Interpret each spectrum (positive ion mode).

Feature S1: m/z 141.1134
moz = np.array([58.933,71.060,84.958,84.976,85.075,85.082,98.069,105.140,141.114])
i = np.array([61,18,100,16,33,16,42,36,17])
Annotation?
Tentative composition C6H13N4+. Some main peaks are unassigned, so the spectrum may be mixed. Elutes at 925 s.

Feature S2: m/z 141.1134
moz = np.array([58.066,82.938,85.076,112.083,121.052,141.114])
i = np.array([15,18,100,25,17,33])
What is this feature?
Tentatively Methenamine, C1N2CN3CN1CN(C2)C3 or a related isomer (C6H12N4, [M+H]+). Confidence 0.64. Elutes at 927 s.
Chance of each structure for C6H12N4 [M+H]+: Methenamine, C1N2CN3CN1CN(C2)C3 (32%); 1,3,5,7-tetrazatricyclo[5.1.1.13,5]decane, C1N2CN1CN1CN(C1)C2 (11%); none of these (57%)
Fragment ions: 58.066 C3H8N+ (C3H5N3 lost); 85.076 C4H9N2+ (C2H4N2 lost); 141.114 C6H13N4+ (precursor)

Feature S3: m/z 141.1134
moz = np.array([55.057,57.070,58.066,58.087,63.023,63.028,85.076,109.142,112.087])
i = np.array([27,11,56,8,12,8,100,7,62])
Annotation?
Likely Methenamine, C1N2CN3CN1CN(C2)C3 or a close isomer (C6H12N4, [M+H]+). Confidence 0.77. Elutes at 933 s.
Chance of each structure for C6H12N4 [M+H]+: Methenamine, C1N2CN3CN1CN(C2)C3 (16%); none of these (84%)
Fragment ions: 57.070 C4H9+ (C2H4N4 lost); 85.076 C4H9N2+ (C2H4N2 lost); 112.087 C5H10N3+ (CH3N lost)

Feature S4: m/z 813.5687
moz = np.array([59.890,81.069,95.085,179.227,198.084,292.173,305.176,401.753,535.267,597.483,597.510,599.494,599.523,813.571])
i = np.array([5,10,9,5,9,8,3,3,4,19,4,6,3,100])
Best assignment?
Unassigned. Elutes at 936 s.

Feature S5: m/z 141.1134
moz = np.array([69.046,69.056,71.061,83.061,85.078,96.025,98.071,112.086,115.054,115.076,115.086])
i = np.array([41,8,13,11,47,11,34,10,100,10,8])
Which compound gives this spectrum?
Composition C6H13N4+; not identified further. This scan alone may not settle the call. Some main peaks are unassigned, so the spectrum may be mixed. Elutes at 939 s.

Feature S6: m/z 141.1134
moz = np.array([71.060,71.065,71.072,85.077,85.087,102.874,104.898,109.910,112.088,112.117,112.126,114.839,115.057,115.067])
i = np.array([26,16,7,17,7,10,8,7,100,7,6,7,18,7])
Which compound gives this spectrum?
Composition C6H13N4+; not identified further. This scan alone may not settle the call. Elutes at 942 s.

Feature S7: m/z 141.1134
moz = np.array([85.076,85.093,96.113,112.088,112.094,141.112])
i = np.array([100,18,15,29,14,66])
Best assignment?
Tentatively Methenamine, C1N2CN3CN1CN(C2)C3 or a related isomer (C6H12N4, [M+H]+). Confidence 0.64. Elutes at 944 s.
Chance of each structure for C6H12N4 [M+H]+: Methenamine, C1N2CN3CN1CN(C2)C3 (32%); 1,3,5,7-tetrazatricyclo[5.1.1.13,5]decane, C1N2CN1CN1CN(C1)C2 (16%); none of these (52%)
Fragment ions: 85.076 C4H9N2+ (C2H4N2 lost); 112.088 C5H10N3+ (CH3N lost); 141.112 C6H13N4+ (precursor)

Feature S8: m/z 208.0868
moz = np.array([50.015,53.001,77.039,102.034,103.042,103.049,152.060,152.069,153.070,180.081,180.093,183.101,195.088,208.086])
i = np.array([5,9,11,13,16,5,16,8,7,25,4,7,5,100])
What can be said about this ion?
Ion C13H10N3+, likely [M+H]+ of C13H9N3; structure open. Elutes at 953 s.

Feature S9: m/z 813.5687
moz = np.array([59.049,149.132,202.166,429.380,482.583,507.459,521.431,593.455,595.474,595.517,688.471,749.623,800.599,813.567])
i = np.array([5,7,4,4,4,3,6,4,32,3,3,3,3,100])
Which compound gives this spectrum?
Unknown. Elutes at 958 s.

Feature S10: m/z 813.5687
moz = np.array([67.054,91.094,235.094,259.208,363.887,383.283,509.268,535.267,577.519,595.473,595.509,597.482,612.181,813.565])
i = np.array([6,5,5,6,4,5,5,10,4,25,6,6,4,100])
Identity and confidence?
No annotation. Elutes at 974 s.

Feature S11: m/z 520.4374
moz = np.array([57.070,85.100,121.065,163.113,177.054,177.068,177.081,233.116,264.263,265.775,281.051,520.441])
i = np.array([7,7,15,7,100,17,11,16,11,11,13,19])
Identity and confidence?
Ion C32H58NO4+, likely [M+NH4]+ of C32H54O4; structure open. This scan alone may not settle the call. Confidence 0.92. Elutes at 974 s.
Fragment ions: 57.070 C4H9+; 121.065 C8H9O+; 177.054 C10H9O3+; 233.116 C14H17O3+; 520.441 C32H58NO4+ (precursor)

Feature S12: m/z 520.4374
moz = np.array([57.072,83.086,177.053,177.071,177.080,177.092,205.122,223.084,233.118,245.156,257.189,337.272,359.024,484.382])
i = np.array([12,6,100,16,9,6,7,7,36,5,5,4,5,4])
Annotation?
Tentative composition C32H58NO4+. This scan alone may not settle the call. Elutes at 977 s.

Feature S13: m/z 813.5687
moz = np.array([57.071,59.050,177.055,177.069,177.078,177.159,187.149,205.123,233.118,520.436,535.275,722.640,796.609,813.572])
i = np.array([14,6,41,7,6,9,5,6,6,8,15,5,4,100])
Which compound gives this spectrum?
Unknown. Elutes at 980 s.

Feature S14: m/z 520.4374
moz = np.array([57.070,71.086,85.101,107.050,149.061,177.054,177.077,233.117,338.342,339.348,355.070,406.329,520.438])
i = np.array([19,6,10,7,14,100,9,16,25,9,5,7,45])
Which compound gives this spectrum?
Composition C32H58NO4+; not identified further. This scan alone may not settle the call. Confidence 0.98. Elutes at 990 s.
Fragment ions: 57.070 C4H9+; 71.086 C5H11+; 85.101 C6H13+; 107.050 C7H7O+; 177.054 C10H9O3+; 233.117 C14H17O3+; 338.342 C22H44NO+ (C10H14O3 lost); 406.329 C25H44NO3+ (C7H14O lost); 520.438 C32H58NO4+ (precursor)

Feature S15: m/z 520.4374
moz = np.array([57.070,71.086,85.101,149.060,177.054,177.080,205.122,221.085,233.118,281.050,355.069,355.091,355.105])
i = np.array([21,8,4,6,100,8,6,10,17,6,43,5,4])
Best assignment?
Tentatively Docosyl trans-ferulate, CCCCCCCCCCCCCCCCCCCCCCOC(=O)C=Cc1ccc(O)c(OC)c1 or a related isomer (C32H54O4, [M+NH4]+). Confidence 0.53. Elutes at 999 s.
Fragment ions: 57.070 C4H9+; 71.086 C5H11+; 85.101 C6H13+; 149.060 C9H9O2+; 177.054 C10H9O3+; 205.122 C13H17O2+; 233.118 C14H17O3+

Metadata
Organism or sample type: Bacillus subtilis
Acquired on: 6545 Q-TOF LC/MS
Preparation in this study: Culture extracts analysed by LC-MS/MS on an Agilent 6545 Q-TOF.
Strain: NCIB 3610
Project: Bacillus subtilis 3610 TTC induction preliminary results v1
MassIVE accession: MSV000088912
